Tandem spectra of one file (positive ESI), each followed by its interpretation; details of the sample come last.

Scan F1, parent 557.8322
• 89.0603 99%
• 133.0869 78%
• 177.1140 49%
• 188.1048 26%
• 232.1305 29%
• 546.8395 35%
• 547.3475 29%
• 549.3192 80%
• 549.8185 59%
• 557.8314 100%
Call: By mass alone: 89.0603 C4H9O2+. No formula scored well. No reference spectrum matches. RT = 3.5 min

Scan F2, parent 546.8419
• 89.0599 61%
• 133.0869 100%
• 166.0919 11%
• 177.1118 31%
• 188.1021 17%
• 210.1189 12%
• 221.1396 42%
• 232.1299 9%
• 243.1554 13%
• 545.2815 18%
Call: By mass alone: 89.0599 C4H9O2+. No formula scored well. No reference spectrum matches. RT = 3.5 min

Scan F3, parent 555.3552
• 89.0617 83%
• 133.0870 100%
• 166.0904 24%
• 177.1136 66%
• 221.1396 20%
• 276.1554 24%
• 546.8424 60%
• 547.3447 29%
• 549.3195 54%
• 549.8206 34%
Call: Ion formula probably C30H51O9+. A better scan would help confirm this. Some main peaks are unassigned, so the spectrum may be mixed. RT = 3.5 min

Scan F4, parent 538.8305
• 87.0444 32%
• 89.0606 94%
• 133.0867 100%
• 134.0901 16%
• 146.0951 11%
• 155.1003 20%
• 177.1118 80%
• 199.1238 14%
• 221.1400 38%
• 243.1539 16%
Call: By mass alone: 87.0444 C4H7O2+. No formula scored well. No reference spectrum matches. RT = 3.5 min

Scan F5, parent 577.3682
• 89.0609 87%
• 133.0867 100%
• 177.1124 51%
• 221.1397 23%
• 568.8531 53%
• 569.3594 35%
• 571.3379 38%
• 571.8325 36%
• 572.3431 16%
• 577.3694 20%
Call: No formula scored well. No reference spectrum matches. RT = 3.5 min

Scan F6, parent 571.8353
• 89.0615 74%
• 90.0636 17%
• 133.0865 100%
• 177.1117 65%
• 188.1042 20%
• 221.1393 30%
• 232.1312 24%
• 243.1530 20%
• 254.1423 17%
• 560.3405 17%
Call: No formula scored well. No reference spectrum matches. RT = 3.5 min

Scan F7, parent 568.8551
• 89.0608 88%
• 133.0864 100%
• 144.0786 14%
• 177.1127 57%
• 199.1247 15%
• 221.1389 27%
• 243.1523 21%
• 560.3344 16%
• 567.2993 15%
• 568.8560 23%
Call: No formula scored well. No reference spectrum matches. RT = 3.5 min

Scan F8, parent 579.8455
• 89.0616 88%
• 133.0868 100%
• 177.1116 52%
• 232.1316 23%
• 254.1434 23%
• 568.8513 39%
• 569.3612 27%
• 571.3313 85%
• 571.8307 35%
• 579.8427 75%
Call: No formula scored well. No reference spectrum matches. RT = 3.5 min

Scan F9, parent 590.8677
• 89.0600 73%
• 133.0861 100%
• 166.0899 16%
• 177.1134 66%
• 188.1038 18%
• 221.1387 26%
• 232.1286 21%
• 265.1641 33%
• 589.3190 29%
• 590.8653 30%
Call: By mass alone: 89.0600 C4H9O2+. No formula scored well. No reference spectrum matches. RT = 3.6 min

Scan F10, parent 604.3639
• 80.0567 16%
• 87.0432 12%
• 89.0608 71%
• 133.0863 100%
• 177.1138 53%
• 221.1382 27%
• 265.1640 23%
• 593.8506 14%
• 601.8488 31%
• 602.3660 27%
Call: By mass alone: 87.0432 C4H7O2+. No formula scored well. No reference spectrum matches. RT = 3.6 min

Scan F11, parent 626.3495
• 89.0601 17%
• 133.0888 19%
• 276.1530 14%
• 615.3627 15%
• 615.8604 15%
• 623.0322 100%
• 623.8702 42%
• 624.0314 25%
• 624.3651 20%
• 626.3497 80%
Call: Ion formula probably C30H53NNaO11+. Another ion of the same compound would help confirm this. Some main peaks are unassigned, so the spectrum may be mixed. RT = 3.6 min

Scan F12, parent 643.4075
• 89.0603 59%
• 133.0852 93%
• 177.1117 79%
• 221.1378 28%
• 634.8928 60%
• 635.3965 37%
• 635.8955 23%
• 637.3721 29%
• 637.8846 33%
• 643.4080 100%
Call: Ion formula probably C34H59O11+. A better scan would help confirm this. RT = 3.6 min

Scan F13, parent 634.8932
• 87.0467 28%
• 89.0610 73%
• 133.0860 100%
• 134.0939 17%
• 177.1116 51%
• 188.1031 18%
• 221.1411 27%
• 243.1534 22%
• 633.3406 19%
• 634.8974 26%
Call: No formula scored well. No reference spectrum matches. RT = 3.6 min

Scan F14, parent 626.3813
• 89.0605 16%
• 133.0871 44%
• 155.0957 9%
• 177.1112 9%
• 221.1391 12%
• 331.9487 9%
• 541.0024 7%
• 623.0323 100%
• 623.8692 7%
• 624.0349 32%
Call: By mass alone: 89.0605 C4H9O2+. No formula scored well. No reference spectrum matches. RT = 3.6 min

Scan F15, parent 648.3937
• 80.0559 21%
• 89.0607 33%
• 103.0396 18% (C4H7O3+)
• 133.0880 100%
• 155.0988 39%
• 177.1115 48% (C8H17O4+)
• 199.1300 20%
• 221.1385 54% (C10H21O5+)
• 645.8857 30%
• 646.3855 18%
Call: Ion formula probably C32H58NO12+. A better scan would help confirm this. Estimated probability 0.82. RT = 3.7 min

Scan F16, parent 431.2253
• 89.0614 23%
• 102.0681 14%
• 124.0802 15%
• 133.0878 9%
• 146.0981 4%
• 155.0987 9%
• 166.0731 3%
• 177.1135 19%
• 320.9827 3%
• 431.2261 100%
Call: The ion is C19H36NaO9+. Another ion of the same compound would help confirm this. RT = 3.7 min

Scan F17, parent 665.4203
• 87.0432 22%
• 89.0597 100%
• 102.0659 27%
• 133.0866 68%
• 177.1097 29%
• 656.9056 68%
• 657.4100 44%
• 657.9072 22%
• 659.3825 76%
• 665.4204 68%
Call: Ion formula probably C32H66KO11+. A better scan would help confirm this. Some main peaks are unassigned, so the spectrum may be mixed. RT = 3.7 min

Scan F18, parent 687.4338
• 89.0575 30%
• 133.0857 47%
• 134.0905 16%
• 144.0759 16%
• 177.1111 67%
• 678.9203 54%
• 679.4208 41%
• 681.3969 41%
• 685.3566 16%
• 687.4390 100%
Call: By mass alone: 144.0759 C5H10N3O2+. No formula scored well. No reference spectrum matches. RT = 3.7 min

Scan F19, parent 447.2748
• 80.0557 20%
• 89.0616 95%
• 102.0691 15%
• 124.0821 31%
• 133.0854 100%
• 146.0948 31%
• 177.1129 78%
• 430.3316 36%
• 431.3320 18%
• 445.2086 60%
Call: Ion formula probably C26H39O6+. A better scan would help confirm this. Some main peaks are unassigned, so the spectrum may be mixed. RT = 3.7 min

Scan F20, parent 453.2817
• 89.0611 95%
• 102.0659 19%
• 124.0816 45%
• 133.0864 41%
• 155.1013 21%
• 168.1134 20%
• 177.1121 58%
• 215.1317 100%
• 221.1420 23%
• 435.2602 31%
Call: No formula scored well. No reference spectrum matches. RT = 3.7 min

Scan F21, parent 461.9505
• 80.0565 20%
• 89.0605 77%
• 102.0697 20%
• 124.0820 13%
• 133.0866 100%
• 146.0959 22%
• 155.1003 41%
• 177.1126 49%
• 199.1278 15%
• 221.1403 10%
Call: By mass alone: 146.0959 C10H12N+, 89.0605 C4H9O2+. No formula scored well. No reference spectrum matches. RT = 3.7 min

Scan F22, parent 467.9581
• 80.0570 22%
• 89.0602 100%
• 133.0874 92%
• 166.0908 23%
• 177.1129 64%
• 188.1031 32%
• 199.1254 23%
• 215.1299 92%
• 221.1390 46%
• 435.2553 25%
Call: By mass alone: 89.0602 C4H9O2+. No formula scored well. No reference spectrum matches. RT = 3.7 min

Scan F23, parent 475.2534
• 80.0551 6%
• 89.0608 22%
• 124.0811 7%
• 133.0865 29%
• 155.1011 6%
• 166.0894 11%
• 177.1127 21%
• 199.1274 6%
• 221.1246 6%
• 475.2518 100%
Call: No formula scored well. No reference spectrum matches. RT = 3.7 min

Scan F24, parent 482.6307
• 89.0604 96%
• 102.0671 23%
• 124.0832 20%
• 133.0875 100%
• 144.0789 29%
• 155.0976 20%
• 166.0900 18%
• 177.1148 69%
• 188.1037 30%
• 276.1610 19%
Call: By mass alone: 89.0604 C4H9O2+. No formula scored well. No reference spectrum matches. RT = 3.7 min

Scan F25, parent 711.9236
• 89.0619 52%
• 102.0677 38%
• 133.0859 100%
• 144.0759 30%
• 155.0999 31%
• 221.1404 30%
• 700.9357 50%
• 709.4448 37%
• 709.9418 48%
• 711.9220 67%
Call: By mass alone: 144.0759 C5H10N3O2+. No formula scored well. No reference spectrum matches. RT = 3.7 min

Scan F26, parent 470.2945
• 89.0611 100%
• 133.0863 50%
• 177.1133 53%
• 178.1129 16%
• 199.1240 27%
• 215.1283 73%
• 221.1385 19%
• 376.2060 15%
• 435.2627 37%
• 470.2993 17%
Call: The ion is C21H44NO10+. A better scan would help confirm this. RT = 3.7 min

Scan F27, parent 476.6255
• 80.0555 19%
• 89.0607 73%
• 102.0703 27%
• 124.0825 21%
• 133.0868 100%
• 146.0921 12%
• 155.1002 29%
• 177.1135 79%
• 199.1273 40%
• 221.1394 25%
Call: No formula scored well. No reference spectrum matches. RT = 3.7 min

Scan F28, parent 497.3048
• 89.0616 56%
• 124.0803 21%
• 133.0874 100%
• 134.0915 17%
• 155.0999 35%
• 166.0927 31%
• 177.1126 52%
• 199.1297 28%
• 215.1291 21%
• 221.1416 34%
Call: No formula scored well. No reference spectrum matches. RT = 3.8 min

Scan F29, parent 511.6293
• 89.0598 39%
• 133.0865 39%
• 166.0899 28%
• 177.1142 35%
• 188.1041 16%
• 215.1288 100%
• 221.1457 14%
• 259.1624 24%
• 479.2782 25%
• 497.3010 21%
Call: By mass alone: 89.0598 C4H9O2+. No formula scored well. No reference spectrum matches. RT = 3.8 min

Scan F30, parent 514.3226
• 89.0618 48%
• 133.0854 46%
• 144.0781 17%
• 177.1108 27% (C8H17O4+)
• 215.1276 100% (C11H19O4+)
• 221.1409 18% (C13H19NO2+•)
• 479.2816 32% (C23H43O10+ loss of H2O + NH3)
• 497.3011 21%
• 511.6128 21%
• 514.3199 44% (precursor)
Call: Likely formula C23H44O11 ([M+NH4]+, ion C23H48NO11+). Estimated probability 0.89. RT = 3.8 min.
Candidates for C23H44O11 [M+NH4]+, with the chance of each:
  O=C(O)CCCCCCCC(=O)OCCOCCOCCOCCOCCOCCOCCO (in silico): 18%
  other: 82%

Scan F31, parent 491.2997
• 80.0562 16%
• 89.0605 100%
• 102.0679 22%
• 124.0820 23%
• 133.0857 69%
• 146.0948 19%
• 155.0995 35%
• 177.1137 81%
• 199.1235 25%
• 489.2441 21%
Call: Ion formula probably C28H43O7+. Another ion of the same compound would help confirm this. RT = 3.8 min

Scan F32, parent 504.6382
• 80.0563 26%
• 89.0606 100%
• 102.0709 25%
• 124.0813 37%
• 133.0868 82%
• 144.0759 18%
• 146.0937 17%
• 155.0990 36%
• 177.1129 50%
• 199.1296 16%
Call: By mass alone: 144.0759 C5H10N3O2+. No formula scored well. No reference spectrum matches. RT = 3.8 min

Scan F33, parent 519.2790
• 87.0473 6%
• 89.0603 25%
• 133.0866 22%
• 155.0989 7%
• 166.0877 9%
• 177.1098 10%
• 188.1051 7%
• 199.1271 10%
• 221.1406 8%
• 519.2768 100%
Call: Ion formula probably C25H43O11+. A better scan would help confirm this. RT = 3.8 min

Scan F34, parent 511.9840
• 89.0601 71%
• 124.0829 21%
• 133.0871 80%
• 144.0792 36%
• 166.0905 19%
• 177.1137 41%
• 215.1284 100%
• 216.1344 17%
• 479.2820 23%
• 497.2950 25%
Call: By mass alone: 89.0601 C4H9O2+. No formula scored well. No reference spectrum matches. RT = 3.8 min

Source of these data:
Source: Homo sapiens
MS platform: maXis impact HD
Preparation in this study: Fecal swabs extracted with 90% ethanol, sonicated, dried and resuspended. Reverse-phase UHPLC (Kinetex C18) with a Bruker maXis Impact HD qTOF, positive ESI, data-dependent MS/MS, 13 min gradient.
Extract: 90% ethanol-water
Material: stool (fecal swab)
Method: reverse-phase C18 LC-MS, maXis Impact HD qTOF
Title: American Gut Phase 1 - Metabolomics
Accession: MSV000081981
